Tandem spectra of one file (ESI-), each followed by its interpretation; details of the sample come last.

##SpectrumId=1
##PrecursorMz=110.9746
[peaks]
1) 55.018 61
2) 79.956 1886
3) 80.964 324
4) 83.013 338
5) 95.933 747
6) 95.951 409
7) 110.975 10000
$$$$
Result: Likely Methyl bisulfate, COS(=O)(=O)O (CH4O4S, [M-H]-). Eluted at 116 s. CE 30.
Possible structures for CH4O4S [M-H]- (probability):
  Methyl bisulfate, COS(=O)(=O)O (0.78)
  not listed (0.22)

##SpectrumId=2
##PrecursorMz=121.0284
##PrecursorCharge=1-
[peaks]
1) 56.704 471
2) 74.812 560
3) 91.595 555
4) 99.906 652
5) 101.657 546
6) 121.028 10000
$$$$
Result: Ion formula C7H5O2-; adduct and structure open. May be an in-source fragment. Eluted at 114 s. CE 30.

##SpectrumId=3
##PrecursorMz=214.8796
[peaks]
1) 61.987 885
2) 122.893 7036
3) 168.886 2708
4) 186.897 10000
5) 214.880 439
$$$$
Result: Likely inorganic or metal-containing ion. Eluted at 117 s. CE 30.

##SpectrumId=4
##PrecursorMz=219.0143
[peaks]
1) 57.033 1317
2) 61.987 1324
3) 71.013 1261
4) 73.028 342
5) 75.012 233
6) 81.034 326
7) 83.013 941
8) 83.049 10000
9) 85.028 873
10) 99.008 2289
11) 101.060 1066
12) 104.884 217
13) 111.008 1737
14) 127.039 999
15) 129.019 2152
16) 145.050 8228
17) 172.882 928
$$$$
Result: Main product ions: 129.019 C5H5O4-, 99.008 C4H3O3-. Best ion formula, uncertain: C7H7O8-. Eluted at 117 s. CE 30.

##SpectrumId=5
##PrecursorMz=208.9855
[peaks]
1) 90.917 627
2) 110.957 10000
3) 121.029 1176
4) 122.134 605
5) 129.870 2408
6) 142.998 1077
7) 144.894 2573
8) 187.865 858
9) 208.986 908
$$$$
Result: Likely inorganic or metal-containing ion. Eluted at 112 s. CE 30.

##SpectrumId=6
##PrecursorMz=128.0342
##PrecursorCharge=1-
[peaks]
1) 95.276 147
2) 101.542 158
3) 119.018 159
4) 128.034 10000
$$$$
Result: Ion formula C5H6NO3-; adduct and structure open. This scan alone may not settle the call. Eluted at 112 s. CE 30.

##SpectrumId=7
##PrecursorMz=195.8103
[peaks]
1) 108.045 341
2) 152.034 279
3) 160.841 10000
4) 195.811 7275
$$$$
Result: Likely inorganic or metal-containing ion. Eluted at 109 s. CE 30.

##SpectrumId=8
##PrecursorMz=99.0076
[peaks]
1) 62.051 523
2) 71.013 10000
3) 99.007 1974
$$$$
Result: Ion formula C4H3O3-; adduct and structure open. This scan alone may not settle the call. Eluted at 112 s. CE 30.

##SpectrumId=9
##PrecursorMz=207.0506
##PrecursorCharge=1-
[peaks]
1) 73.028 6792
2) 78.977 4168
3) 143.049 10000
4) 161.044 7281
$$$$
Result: Fragments: 161.044 C6H9O5-, 73.028 C3H5O2-. Ion formula C7H11O7-; adduct and structure open. Eluted at 114 s. CE 30.

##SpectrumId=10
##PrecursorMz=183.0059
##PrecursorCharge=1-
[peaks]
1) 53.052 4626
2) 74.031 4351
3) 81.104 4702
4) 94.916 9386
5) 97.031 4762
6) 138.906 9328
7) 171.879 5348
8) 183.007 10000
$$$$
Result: Best ion formula, uncertain: C5H8ClO5-. This ion alone may not settle the call. Eluted at 114 s. CE 30.

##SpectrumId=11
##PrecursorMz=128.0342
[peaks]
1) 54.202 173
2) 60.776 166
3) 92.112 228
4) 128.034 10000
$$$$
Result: Best ion formula, uncertain: C5H6NO3-. This scan alone may not settle the call. Eluted at 115 s. CE 30.

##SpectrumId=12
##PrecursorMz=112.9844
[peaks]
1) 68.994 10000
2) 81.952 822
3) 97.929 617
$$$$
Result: Likely Trifluoroacetic acid, O=C(O)C(F)(F)F (C2HF3O2, [M-H]-). Eluted at 114 s. CE 30.
Possible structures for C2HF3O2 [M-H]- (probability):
  Trifluoroacetic acid, O=C(O)C(F)(F)F (0.82)
  not listed (0.18)

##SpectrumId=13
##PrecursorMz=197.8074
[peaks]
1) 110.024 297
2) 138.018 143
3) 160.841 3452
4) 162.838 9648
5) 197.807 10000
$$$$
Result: Likely inorganic or metal-containing ion. This scan alone may not settle the call. Eluted at 111 s. CE 30.

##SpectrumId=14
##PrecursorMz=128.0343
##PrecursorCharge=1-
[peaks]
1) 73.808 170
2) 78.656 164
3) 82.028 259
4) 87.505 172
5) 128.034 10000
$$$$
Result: Ion formula C5H6NO3-; adduct and structure open. This scan alone may not settle the call. Eluted at 108 s. CE 30.

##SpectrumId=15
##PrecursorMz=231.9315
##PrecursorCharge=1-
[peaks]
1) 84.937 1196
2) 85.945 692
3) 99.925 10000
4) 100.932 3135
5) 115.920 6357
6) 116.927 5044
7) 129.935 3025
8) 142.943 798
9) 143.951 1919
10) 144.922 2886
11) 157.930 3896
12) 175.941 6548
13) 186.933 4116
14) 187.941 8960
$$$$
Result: Likely inorganic or metal-containing ion. Eluted at 111 s. CE 30.

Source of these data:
Sample origin: Arabidopsis thaliana
Acquired on: Thermo Q Exactive HF hybrid Orbitrap
Method: HILIC amide, negative mode
Material: plant tissue
Data set: Arabidopsis Nit1 knockout metabolomics
Repository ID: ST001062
